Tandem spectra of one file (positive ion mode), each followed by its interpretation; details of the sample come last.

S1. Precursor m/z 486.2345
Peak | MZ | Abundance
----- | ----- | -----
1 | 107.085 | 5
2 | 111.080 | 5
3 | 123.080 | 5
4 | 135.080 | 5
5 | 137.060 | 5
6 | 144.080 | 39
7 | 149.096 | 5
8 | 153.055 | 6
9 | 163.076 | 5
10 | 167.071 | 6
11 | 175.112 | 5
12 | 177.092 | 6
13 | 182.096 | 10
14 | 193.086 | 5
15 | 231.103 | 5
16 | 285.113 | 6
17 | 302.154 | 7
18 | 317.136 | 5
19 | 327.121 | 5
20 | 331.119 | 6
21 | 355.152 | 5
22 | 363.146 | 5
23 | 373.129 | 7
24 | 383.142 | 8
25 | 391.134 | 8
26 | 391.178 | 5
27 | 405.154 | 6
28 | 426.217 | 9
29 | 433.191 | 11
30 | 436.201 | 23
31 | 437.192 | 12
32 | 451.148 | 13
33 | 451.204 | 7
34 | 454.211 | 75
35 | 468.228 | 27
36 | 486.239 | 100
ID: Small ions: 149.096 C10H13O+, 144.080 C10H10N+, 135.080 C9H11O+, 111.080 C7H11O+, 107.085 C8H11+. No confident formula. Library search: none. It comes off at 351 s.

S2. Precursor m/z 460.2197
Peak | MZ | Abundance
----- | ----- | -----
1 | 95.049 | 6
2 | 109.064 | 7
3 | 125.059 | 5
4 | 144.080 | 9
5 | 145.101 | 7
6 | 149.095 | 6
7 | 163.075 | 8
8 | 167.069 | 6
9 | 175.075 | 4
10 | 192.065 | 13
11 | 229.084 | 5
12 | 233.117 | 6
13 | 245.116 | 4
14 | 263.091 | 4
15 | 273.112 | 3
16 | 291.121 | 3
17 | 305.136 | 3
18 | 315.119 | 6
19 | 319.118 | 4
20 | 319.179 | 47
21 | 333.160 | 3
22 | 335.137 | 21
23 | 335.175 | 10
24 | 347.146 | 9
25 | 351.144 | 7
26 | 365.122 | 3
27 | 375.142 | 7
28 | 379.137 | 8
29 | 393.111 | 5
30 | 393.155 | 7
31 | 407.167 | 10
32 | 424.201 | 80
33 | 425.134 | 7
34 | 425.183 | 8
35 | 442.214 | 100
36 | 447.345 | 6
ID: The ion is C27H30N3O4+. This scan alone may not settle the call. (p = 0.94). It comes off at 355 s.
Assigned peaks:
424.201: C27H26N3O2+ loss of 2 H2O
335.175: C21H23N2O2+
335.137: C20H19N2O3+
319.179: C21H23N2O+
233.117: C14H17O3+
192.065: C10H10NO3+
167.069: C9H11O3+
163.075: C10H11O2+
149.095: C10H13O+
145.101: C11H13+
144.080: C10H10N+
125.059: C7H9O2+
109.064: C7H9O+
95.049: C6H7O+

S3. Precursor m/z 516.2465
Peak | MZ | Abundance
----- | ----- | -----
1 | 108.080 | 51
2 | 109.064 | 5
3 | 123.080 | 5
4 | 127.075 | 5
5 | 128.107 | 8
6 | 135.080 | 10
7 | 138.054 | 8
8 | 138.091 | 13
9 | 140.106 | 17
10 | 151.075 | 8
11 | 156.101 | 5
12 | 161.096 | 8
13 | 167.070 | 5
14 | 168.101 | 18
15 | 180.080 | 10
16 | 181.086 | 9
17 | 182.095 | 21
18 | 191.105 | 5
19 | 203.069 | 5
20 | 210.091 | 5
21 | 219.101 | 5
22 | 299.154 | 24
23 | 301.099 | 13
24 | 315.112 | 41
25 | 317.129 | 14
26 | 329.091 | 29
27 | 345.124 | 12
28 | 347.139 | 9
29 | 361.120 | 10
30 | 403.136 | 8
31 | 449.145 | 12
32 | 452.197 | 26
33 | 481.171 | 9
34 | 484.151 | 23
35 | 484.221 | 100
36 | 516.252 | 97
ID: Neutral losses: CH4O to 484.221. Small ions: 151.075 C9H11O2+, 140.106 C8H14NO+, 138.091 C8H12NO+, 138.054 C7H8NO2+, 135.080 C9H11O+, 128.107 C7H14NO+, 109.064 C7H9O+, 108.080 C7H10N+. No confident formula. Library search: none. It comes off at 358 s.

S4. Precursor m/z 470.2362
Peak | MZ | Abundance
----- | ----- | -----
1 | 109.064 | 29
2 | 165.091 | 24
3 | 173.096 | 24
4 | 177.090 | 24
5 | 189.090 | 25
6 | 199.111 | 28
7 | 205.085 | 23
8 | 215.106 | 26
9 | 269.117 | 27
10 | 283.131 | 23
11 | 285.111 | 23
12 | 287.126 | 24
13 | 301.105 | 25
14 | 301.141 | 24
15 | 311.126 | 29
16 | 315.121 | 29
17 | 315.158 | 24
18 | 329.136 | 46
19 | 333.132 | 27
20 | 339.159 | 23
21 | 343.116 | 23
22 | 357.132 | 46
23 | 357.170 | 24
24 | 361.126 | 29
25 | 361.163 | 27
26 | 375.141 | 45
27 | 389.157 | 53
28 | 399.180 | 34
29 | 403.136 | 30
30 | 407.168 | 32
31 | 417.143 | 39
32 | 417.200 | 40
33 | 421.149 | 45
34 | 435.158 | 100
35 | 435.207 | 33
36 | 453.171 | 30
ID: C23H36NO9+; most likely C23H32O9 as [M+NH4]+. No structure assigned. It comes off at 362 s.

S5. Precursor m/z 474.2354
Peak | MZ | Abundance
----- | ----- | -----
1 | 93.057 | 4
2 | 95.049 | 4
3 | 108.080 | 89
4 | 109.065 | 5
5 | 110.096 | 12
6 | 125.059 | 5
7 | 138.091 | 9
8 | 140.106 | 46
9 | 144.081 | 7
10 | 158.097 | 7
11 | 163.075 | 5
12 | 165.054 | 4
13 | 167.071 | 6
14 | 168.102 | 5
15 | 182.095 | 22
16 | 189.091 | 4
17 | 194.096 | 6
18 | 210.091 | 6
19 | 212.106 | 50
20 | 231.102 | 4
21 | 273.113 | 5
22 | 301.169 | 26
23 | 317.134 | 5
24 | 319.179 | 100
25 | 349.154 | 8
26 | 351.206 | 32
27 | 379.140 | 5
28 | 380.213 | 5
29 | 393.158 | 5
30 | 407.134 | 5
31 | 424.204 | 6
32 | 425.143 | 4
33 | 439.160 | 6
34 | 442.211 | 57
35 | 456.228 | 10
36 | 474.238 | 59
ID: Small ions: 144.081 C10H10N+, 140.106 C8H14NO+, 138.091 C8H12NO+, 125.059 C7H9O2+, 110.096 C7H12N+, 108.080 C7H10N+. No confident formula. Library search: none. It comes off at 366 s.

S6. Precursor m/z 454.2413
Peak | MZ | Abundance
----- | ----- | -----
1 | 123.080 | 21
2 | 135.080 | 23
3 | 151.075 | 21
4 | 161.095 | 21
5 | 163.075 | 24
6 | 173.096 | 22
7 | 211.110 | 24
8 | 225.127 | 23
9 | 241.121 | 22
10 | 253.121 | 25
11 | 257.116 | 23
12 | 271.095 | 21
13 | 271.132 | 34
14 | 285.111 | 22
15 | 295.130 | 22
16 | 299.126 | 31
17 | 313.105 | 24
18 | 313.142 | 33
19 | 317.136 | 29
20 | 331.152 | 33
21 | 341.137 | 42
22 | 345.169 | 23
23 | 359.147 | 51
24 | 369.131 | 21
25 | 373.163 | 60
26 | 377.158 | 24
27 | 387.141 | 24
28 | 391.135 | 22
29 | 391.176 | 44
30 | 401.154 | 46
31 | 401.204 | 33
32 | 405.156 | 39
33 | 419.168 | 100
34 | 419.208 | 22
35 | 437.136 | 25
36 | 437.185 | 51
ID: Best ion formula, uncertain: C23H36NO8+. It comes off at 367 s.

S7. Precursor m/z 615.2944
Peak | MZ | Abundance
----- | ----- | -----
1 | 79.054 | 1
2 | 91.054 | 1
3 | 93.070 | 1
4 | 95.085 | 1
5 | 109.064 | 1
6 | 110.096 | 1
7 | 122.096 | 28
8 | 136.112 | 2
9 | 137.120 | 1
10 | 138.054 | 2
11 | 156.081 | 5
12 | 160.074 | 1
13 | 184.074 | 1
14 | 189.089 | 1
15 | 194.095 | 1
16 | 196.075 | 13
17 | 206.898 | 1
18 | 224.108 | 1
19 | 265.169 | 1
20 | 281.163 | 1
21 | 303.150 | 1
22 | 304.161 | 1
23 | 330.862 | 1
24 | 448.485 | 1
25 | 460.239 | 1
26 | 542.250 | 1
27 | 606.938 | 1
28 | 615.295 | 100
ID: Small ions: 156.081 C11H10N+, 138.054 C7H8NO2+, 136.112 C9H14N+, 122.096 C8H12N+, 93.070 C7H9+. No confident formula. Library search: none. It comes off at 372 s.

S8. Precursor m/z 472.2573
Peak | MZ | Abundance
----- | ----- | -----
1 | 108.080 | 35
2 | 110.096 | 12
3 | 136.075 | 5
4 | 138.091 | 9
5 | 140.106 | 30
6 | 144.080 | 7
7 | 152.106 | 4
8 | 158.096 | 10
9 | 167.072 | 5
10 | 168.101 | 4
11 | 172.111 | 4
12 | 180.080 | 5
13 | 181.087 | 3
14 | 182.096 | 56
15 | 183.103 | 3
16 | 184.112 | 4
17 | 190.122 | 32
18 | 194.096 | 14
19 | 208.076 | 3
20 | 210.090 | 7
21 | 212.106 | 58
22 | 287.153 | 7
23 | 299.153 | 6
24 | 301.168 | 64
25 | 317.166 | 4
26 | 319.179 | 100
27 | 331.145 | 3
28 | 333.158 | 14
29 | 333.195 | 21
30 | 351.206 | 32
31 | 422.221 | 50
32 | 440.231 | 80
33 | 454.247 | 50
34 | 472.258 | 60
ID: C29H34N3O3+; most likely C29H33N3O3 as [M+H]+. No structure assigned. (p = 0.86). It comes off at 373 s.
Assigned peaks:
472.258: precursor
454.247: C29H32N3O2+ loss of H2O
440.231: C28H30N3O2+ loss of CH4O
422.221: C28H28N3O+ loss of CH6O2
351.206: C22H27N2O2+
333.195: C22H25N2O+
333.158: C21H21N2O2+
319.179: C21H23N2O+
301.168: C21H21N2+
299.153: C21H19N2+
287.153: C20H19N2+
212.106: C14H14NO+
210.090: C14H12NO+
194.096: C14H12N+
190.122: C12H16NO+
182.096: C13H12N+
180.080: C13H10N+
158.096: C11H12N+
152.106: C9H14NO+
144.080: C10H10N+
140.106: C8H14NO+
138.091: C8H12NO+
136.075: C8H10NO+
110.096: C7H12N+
108.080: C7H10N+

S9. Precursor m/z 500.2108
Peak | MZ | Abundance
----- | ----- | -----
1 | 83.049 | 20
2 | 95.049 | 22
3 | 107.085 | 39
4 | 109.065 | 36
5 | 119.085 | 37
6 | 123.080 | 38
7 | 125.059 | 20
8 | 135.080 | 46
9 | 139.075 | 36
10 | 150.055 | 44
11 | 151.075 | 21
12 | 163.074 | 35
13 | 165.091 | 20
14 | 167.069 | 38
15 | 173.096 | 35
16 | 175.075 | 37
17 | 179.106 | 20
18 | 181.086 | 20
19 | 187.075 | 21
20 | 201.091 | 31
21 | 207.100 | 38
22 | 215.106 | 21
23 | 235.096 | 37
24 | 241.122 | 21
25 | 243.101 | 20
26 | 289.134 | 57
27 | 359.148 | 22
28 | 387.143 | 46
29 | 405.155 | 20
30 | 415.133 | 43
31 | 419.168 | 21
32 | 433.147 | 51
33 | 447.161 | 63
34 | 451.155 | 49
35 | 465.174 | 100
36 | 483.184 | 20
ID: Neutral losses: NH3 to 483.184, H2O + NH3 to 465.174. Small ions: 165.091 C10H13O2+, 151.075 C9H11O2+, 135.080 C9H11O+, 125.059 C7H9O2+, 123.080 C8H11O+, 119.085 C9H11+, 109.065 C7H9O+, 107.085 C8H11+, 95.049 C6H7O+, 83.049 C5H7O+. No confident formula. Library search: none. It comes off at 373 s.

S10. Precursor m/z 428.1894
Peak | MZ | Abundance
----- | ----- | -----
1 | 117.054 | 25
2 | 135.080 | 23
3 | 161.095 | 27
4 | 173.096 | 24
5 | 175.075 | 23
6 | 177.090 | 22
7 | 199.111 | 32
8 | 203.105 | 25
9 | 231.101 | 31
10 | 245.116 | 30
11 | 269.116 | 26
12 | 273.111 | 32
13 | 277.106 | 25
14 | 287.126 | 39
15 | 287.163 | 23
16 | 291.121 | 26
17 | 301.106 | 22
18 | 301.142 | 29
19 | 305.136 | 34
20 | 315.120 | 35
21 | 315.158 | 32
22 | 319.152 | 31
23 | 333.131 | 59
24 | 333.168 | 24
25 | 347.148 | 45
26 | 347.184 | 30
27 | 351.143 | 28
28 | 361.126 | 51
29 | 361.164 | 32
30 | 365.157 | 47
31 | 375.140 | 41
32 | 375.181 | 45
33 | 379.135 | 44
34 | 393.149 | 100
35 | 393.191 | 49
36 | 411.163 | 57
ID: C20H30NO9+; most likely C20H26O9 as [M+NH4]+. No structure assigned. This scan alone may not settle the call. (p = 0.93). It comes off at 377 s.
Assigned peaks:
411.163: C20H27O9+ loss of NH3
365.157: C19H25O7+ loss of CH5NO2
361.126: C19H21O7+ loss of CH9NO2
351.143: C18H23O7+ loss of C2H7NO2
347.148: C19H23O6+ loss of CH7NO3
333.168: C19H25O5+ loss of CH5NO4
333.131: C18H21O6+ loss of C2H9NO3
319.152: C18H23O5+
315.158: C19H23O4+
301.142: C18H21O4+
301.106: C17H17O5+
291.121: C16H19O5+
287.163: C18H23O3+
287.126: C17H19O4+
277.106: C15H17O5+
269.116: C17H17O3+
245.116: C15H17O3+
231.101: C14H15O3+
203.105: C13H15O2+
199.111: C14H15O+
177.090: C11H13O2+
175.075: C11H11O2+
173.096: C12H13O+
161.095: C11H13O+
135.080: C9H11O+
117.054: C5H9O3+

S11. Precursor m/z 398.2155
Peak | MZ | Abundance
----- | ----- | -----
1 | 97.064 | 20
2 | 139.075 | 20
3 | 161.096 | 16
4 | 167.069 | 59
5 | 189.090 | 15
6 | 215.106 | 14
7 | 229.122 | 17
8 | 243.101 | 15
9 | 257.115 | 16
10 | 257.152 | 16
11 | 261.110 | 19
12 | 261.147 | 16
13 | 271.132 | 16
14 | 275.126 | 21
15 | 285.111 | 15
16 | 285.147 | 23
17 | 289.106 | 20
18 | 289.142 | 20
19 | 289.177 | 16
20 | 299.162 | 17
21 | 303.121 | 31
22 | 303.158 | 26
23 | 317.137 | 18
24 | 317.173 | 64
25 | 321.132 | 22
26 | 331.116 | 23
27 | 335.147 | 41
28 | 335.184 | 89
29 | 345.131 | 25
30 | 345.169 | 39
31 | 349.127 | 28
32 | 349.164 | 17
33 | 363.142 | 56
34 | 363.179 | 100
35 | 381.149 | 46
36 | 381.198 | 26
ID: C20H32NO7+; most likely C20H28O7 as [M+NH4]+. No structure assigned. This scan alone may not settle the call. (p = 0.92). It comes off at 387 s.
Assigned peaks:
363.179: C20H27O6+ loss of H2O + NH3
349.164: C19H25O6+ loss of CH7NO
345.169: C20H25O5+ loss of 2 H2O + NH3
335.184: C19H27O5+ loss of CH5NO2
335.147: C18H23O6+ loss of C2H9NO
321.132: C17H21O6+ loss of C3H11NO
317.173: C19H25O4+ loss of CH7NO3
317.137: C18H21O5+ loss of C2H11NO2
303.158: C18H23O4+ loss of C2H9NO3
303.121: C17H19O5+ loss of C3H13NO2
299.162: C19H23O3+ loss of CH9NO4
289.142: C17H21O4+
285.147: C18H21O3+
285.111: C17H17O4+
271.132: C17H19O3+
261.147: C16H21O3+
257.152: C17H21O2+
215.106: C14H15O2+
189.090: C12H13O2+
167.069: C9H11O3+
161.096: C11H13O+
139.075: C8H11O2+
97.064: C6H9O+

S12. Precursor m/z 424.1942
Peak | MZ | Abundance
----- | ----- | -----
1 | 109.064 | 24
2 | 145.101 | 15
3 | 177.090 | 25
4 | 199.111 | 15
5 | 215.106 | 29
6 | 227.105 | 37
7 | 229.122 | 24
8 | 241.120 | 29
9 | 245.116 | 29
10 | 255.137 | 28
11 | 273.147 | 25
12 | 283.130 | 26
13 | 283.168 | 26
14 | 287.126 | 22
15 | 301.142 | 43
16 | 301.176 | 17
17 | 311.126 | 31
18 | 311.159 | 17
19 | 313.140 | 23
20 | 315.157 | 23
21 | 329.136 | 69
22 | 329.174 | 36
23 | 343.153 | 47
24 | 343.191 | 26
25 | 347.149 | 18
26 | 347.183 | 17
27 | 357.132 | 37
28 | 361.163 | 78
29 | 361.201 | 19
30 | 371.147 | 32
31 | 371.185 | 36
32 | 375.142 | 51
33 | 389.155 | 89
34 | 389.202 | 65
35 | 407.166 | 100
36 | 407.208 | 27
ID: C21H30NO8+; most likely C21H26O8 as [M+NH4]+. No structure assigned. (p = 0.90). It comes off at 408 s.
Assigned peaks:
375.142: C20H23O7+ loss of CH7NO
371.147: C21H23O6+ loss of 2 H2O + NH3
361.163: C20H25O6+ loss of CH5NO2
357.132: C20H21O6+ loss of CH9NO2
347.183: C20H27O5+ loss of CH3NO3
343.153: C20H23O5+ loss of CH7NO3
329.174: C20H25O4+ loss of CH5NO4
329.136: C19H21O5+ loss of C2H9NO3
315.157: C19H23O4+
311.126: C19H19O4+
301.142: C18H21O4+
287.126: C17H19O4+
283.168: C19H23O2+
273.147: C17H21O3+
255.137: C17H19O2+
245.116: C15H17O3+
229.122: C15H17O2+
227.105: C15H15O2+
215.106: C14H15O2+
199.111: C14H15O+
177.090: C11H13O2+
145.101: C11H13+
109.064: C7H9O+

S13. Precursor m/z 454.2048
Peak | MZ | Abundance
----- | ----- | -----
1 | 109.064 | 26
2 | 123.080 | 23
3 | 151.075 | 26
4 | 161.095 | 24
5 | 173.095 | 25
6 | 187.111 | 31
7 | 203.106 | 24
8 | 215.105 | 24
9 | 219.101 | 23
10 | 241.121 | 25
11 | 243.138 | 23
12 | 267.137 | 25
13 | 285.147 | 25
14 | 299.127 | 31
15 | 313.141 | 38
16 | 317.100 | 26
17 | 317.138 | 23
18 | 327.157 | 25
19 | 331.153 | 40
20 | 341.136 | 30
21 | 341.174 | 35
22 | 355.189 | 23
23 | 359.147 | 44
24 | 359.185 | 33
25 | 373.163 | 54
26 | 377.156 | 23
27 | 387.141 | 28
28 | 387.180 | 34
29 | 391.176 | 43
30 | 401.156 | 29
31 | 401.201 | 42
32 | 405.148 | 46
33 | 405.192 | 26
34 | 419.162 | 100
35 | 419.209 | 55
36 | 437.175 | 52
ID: C22H32NO9+; most likely C22H28O9 as [M+NH4]+. No structure assigned. (p = 0.93). It comes off at 412 s.
Assigned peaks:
387.141: C21H23O7+ loss of CH9NO2
373.163: C21H25O6+ loss of CH7NO3
359.185: C21H27O5+ loss of CH5NO4
359.147: C20H23O6+ loss of C2H9NO3
341.174: C21H25O4+
341.136: C20H21O5+
331.153: C19H23O5+
327.157: C20H23O4+
317.138: C18H21O5+
285.147: C18H21O3+
243.138: C16H19O2+
241.121: C16H17O2+
219.101: C13H15O3+
215.105: C14H15O2+
203.106: C13H15O2+
187.111: C13H15O+
173.095: C12H13O+
161.095: C11H13O+
151.075: C9H11O2+
123.080: C8H11O+
109.064: C7H9O+

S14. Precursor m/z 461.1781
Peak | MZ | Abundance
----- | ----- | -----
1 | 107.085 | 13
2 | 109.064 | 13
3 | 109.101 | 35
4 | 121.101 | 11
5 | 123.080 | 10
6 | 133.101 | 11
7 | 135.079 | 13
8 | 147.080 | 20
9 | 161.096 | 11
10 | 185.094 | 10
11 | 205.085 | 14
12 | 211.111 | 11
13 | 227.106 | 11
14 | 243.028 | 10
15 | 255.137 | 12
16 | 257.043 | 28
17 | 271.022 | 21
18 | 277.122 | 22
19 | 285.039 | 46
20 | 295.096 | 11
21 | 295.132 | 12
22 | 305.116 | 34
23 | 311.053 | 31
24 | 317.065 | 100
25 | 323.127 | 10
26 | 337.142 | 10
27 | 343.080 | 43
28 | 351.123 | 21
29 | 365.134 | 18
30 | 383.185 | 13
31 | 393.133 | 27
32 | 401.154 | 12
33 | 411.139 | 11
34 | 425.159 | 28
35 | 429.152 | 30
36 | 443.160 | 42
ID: Neutral losses: CH4O to 429.152. Small ions: 135.079 C9H11O+, 133.101 C10H13+, 123.080 C8H11O+, 121.101 C9H13+, 109.101 C8H13+, 109.064 C7H9O+, 107.085 C8H11+. No confident formula. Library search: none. It comes off at 419 s.

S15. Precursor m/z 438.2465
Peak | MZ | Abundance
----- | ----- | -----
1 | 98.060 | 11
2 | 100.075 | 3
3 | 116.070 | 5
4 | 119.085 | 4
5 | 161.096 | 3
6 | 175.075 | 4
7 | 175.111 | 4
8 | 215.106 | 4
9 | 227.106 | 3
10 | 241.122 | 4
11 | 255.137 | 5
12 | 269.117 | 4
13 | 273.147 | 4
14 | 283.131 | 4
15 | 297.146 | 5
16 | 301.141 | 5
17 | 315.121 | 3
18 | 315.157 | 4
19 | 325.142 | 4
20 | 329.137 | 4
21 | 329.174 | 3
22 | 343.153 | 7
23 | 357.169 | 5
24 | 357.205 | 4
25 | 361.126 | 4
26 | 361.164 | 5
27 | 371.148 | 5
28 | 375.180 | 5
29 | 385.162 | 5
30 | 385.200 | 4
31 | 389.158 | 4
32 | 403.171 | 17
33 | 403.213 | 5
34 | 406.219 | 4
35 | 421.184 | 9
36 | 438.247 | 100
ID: Best ion formula, uncertain: C23H36NO7+. It comes off at 424 s.

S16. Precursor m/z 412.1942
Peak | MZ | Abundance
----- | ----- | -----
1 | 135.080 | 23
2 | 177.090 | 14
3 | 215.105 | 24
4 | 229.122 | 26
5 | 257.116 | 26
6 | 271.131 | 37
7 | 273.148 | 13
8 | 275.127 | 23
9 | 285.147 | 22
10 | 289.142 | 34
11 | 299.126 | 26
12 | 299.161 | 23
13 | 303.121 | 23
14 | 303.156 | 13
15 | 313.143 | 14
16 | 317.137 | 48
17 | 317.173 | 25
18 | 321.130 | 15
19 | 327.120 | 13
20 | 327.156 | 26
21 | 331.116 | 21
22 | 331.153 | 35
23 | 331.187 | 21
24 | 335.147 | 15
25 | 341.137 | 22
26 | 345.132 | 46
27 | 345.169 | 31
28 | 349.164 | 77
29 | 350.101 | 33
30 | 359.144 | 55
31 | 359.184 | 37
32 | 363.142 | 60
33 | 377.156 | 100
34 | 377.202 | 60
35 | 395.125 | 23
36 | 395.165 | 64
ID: C20H30NO8+; most likely C20H26O8 as [M+NH4]+. No structure assigned. (p = 0.96). It comes off at 425 s.
Assigned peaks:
363.142: C19H23O7+ loss of CH7NO
349.164: C19H25O6+ loss of CH5NO2
345.132: C19H21O6+ loss of CH9NO2
341.137: C20H21O5+ loss of H9NO3
335.147: C18H23O6+ loss of C2H7NO2
331.153: C19H23O5+ loss of CH7NO3
331.116: C18H19O6+ loss of C2H11NO2
317.173: C19H25O4+ loss of CH5NO4
317.137: C18H21O5+ loss of C2H9NO3
313.143: C19H21O4+ loss of CH9NO4
303.121: C17H19O5+
299.126: C18H19O4+
289.142: C17H21O4+
285.147: C18H21O3+
275.127: C16H19O4+
273.148: C17H21O3+
271.131: C17H19O3+
229.122: C15H17O2+
215.105: C14H15O2+
177.090: C11H13O2+
135.080: C9H11O+

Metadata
Source given for the study: environmental samples
Instrument: Q Exactive
Material: soil dissolved organic matter
Setting: Amazon rain-forest soil
Extract: solid phase extraction (PPL), methanol
Method: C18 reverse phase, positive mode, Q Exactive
Data set: Soil DOM
Repository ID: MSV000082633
